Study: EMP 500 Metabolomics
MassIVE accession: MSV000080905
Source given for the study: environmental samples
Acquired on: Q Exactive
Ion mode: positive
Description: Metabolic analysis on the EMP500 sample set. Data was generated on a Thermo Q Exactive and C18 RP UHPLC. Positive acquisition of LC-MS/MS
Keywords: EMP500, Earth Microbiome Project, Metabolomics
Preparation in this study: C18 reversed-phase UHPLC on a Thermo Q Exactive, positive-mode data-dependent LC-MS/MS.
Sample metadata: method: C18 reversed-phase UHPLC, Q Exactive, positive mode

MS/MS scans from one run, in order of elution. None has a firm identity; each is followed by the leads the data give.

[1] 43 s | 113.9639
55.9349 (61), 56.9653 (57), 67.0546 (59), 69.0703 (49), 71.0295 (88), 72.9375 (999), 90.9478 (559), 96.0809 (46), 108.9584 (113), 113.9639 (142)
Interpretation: Probably not a sample metabolite as such: iron adduct ion, FeC2H4NO+.

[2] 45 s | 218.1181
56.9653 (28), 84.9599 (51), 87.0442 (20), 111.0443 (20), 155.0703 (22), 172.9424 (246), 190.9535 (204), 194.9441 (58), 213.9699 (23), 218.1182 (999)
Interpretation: Ion formula probably C13H16NO2+. Another ion of the same compound would help confirm this.

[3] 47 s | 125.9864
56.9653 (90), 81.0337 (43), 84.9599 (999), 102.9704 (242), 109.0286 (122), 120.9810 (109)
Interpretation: Probably not a sample metabolite as such: calcium adduct ion, CaC3H4NO2+.
